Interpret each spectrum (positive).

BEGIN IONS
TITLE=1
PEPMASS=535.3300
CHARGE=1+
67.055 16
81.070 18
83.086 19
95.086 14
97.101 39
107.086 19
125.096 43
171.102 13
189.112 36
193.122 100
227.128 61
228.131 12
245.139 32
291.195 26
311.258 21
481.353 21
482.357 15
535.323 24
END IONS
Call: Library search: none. Ranked ion formulas (unconfirmed): C27H51O8S+ 0.10. Small ions: 171.102 C9H15O3+, 107.086 C8H11+, 97.101 C7H13+, 95.086 C7H11+, 83.086 C6H11+, 81.070 C6H9+, 67.055 C5H7+. Elutes at 5.3 min.

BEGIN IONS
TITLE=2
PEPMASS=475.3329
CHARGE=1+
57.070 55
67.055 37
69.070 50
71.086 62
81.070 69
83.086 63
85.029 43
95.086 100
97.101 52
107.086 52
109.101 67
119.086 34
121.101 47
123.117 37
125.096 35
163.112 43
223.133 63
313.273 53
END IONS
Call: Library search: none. Ranked ion formulas (unconfirmed): C29H48O3P+ 0.16. Small ions: 163.112 C11H15O+, 123.117 C9H15+, 119.086 C9H11+, 109.101 C8H13+, 107.086 C8H11+, 97.101 C7H13+, 95.086 C7H11+, 85.029 C4H5O2+, 83.086 C6H11+, 81.070 C6H9+, 71.086 C5H11+, 69.070 C5H9+, 67.055 C5H7+, 57.070 C4H9+. Elutes at 5.3 min.

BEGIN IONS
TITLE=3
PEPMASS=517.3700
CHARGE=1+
55.055 12 C4H7+
67.055 13 C5H7+
69.070 14 C5H9+
81.070 19 C6H9+
83.086 23 C6H11+
95.086 16 C7H11+
97.101 47 C7H13+
107.086 14 C8H11+
109.101 11 C8H13+
121.101 11
125.096 56
135.117 8 C10H15+
171.102 11 C9H15O3+
189.112 50 C9H17O4+
227.128 100 C12H19O4+
245.139 49 C12H21O5+
311.258 38
481.354 51
END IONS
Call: Tentative composition C26H54NaO8+. This ion alone may not settle the call. Estimated probability 0.74. Elutes at 5.3 min.

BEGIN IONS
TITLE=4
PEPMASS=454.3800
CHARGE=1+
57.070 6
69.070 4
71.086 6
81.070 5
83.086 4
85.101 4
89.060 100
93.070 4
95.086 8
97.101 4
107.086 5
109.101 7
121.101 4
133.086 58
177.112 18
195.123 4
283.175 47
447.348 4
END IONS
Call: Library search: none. Formula: undetermined. Small ions: 109.101 C8H13+, 95.086 C7H11+, 89.060 C4H9O2+, 81.070 C6H9+, 71.086 C5H11+, 57.070 C4H9+. Commonly read as 89.060 (polyethylene glycol unit), though other structures fit. Elutes at 5.3 min.

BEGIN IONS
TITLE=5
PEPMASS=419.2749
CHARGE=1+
57.070 3 C4H9+
69.070 3 C5H9+
71.086 5 C5H11+
81.070 5 C6H9+
83.086 3 C6H11+
87.044 3 C4H7O2+
89.060 3
93.070 3 C7H9+
95.086 7 C7H11+
97.101 3 C7H13+
107.086 3 C8H11+
109.101 4 C8H13+
121.101 4
151.096 3 C6H15O4+
155.011 4
251.237 8 C17H31O+
269.247 13 C17H33O2+
419.277 100 precursor
END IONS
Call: Ion C23H40NaO5+, likely [M+Na]+ of C23H40O5; structure open. This ion alone may not settle the call. Estimated probability 0.73. Elutes at 5.4 min.

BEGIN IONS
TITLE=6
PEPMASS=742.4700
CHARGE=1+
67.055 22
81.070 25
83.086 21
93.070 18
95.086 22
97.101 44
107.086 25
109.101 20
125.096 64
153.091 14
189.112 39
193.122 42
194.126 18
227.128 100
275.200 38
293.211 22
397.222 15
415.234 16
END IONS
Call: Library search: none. Ranked ion formulas (unconfirmed): C39H68NO12+ 0.12. Small ions: 109.101 C8H13+, 107.086 C8H11+, 97.101 C7H13+, 95.086 C7H11+, 93.070 C7H9+, 83.086 C6H11+, 81.070 C6H9+, 67.055 C5H7+. Elutes at 5.4 min.

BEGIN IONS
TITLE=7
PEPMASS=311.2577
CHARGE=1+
57.070 27 C4H9+
67.055 25 C5H7+
69.070 37 C5H9+
71.086 23 C5H11+
81.070 53 C6H9+
83.086 43 C6H11+
93.070 25 C7H9+
95.086 63 C7H11+
97.065 29 C6H9O+
97.101 28 C7H13+
105.070 19 C8H9+
107.086 26 C8H11+
109.101 45 C8H13+
121.101 40
123.117 20 C9H15+
135.117 33 C10H15+
292.263 100
293.247 41 C19H33O2+ (loss of H2O)
END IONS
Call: Composition C19H35O3+; not identified further. Estimated probability 1.00. Elutes at 5.4 min.

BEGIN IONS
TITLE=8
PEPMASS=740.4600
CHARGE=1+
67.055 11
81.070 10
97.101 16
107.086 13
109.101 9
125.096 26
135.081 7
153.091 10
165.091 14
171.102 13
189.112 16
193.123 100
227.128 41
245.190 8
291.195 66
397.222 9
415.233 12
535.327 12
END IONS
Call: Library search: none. Ranked ion formulas (unconfirmed): C39H66NO12+ 0.18. Small ions: 171.102 C9H15O3+, 135.081 C9H11O+, 109.101 C8H13+, 107.086 C8H11+, 97.101 C7H13+, 81.070 C6H9+, 67.055 C5H7+. Elutes at 5.5 min.

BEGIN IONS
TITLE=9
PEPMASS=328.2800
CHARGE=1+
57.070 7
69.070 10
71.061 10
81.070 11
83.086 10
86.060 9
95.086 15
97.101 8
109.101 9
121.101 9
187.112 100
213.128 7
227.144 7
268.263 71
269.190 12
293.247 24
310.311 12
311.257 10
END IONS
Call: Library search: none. Formula: undetermined. Small ions: 109.101 C8H13+, 97.101 C7H13+, 95.086 C7H11+, 86.060 C4H8NO+, 83.086 C6H11+, 81.070 C6H9+, 71.061 C3H7N2+, 69.070 C5H9+, 57.070 C4H9+. Elutes at 5.5 min.

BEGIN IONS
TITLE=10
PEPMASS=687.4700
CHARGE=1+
55.055 13 C4H7+
67.055 14 C5H7+
69.070 11 C5H9+
81.070 19 C6H9+
83.086 25 C6H11+
95.086 20 C7H11+
97.101 52 C7H13+
107.086 20 C8H11+
109.101 14 C8H13+
121.101 12
125.096 69
171.102 13 C9H15O3+
189.112 53 C9H17O4+
227.128 100 C12H19O4+
245.138 12 C12H21O5+
397.223 22 C21H33O7+
415.233 26 C21H35O8+
481.354 22 C28H49O6+
END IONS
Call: Tentative composition C37H67O11+. Elutes at 5.5 min.

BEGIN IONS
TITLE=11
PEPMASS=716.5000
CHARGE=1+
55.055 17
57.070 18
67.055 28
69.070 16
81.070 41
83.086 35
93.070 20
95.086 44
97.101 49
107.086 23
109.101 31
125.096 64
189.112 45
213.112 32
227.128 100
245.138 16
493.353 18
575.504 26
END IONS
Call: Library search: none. Ranked ion formulas (unconfirmed): C42H71NO6P+ 0.39. Small ions: 109.101 C8H13+, 107.086 C8H11+, 97.101 C7H13+, 95.086 C7H11+, 93.070 C7H9+, 83.086 C6H11+, 81.070 C6H9+, 69.070 C5H9+, 67.055 C5H7+, 57.070 C4H9+, 55.055 C4H7+. Elutes at 5.5 min.

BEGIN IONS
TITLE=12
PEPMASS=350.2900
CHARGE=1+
57.070 44 C4H9+
69.070 11 C5H9+
71.086 48 C5H11+
81.070 21 C6H9+
83.086 13 C6H11+
85.101 30 C6H13+
87.044 100 C4H7O2+
89.060 52
93.070 9 C7H9+
95.086 30 C7H11+
97.101 11 C7H13+
107.070 22 C4H11O3+
109.101 20 C8H13+
121.101 10
123.117 9 C9H15+
151.097 44 C6H15O4+
247.227 11 C14H31O3+
333.274 10
END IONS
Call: Ion C18H40NO5+, likely [M+NH4]+ of C18H36O5; structure open. Estimated probability 0.81. Elutes at 5.5 min.
Ranked candidates for C18H36O5 [M+NH4]+: 4-[2-(2-decoxyethoxy)ethoxy]butanoic acid, CCCCCCCCCCOCCOCCOCCCC(=O)O (0.20) | other (0.80)

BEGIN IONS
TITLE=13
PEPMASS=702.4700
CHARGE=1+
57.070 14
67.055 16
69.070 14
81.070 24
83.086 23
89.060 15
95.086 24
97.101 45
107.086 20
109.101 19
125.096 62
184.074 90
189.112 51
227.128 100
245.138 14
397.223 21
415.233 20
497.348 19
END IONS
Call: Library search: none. Ranked ion formulas (unconfirmed): C37H69NO9P+ 0.57. Under C37H69NO9P+: fragments: 245.138 C12H21O5+, 227.128 C12H19O4+, 189.112 C9H17O4+, 184.074 C5H15NO4P+, 109.101 C8H13+, 107.086 C8H11+, 97.101 C7H13+, 95.086 C7H11+, 83.086 C6H11+, 81.070 C6H9+, 69.070 C5H9+, 67.055 C5H7+, 57.070 C4H9+. Elutes at 5.5 min.

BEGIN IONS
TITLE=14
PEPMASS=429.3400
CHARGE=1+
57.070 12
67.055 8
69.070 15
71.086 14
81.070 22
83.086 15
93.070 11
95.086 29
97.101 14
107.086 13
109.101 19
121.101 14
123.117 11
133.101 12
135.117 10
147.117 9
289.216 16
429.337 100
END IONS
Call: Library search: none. Ranked ion formulas (unconfirmed): C25H49O3S+ 0.52. Under C25H49O3S+: main product ions: 147.117 C11H15+, 135.117 C10H15+, 123.117 C9H15+, 109.101 C8H13+, 107.086 C8H11+, 97.101 C7H13+, 95.086 C7H11+, 93.070 C7H9+, 83.086 C6H11+, 81.070 C6H9+, 71.086 C5H11+, 69.070 C5H9+, 67.055 C5H7+, 57.070 C4H9+. Elutes at 5.6 min.

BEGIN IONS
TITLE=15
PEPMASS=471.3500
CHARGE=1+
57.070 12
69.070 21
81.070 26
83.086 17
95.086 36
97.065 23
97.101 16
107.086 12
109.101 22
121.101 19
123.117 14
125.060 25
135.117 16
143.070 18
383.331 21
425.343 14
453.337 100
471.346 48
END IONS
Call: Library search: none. Formula: undetermined. Small ions: 143.070 C7H11O3+, 135.117 C10H15+, 125.060 C7H9O2+, 123.117 C9H15+, 109.101 C8H13+, 107.086 C8H11+, 97.101 C7H13+, 97.065 C6H9O+, 95.086 C7H11+, 83.086 C6H11+, 81.070 C6H9+, 69.070 C5H9+, 57.070 C4H9+. Elutes at 5.6 min.

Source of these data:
Species: Homo sapiens
Instrument: Q Exactive
Extract: ethanol-water (9:1)
Clinical group: healthy
Method: C18 positive ESI, Q Exactive
Material: oral cavity
Dataset: Amerindians UrbanizationGradient
Accession: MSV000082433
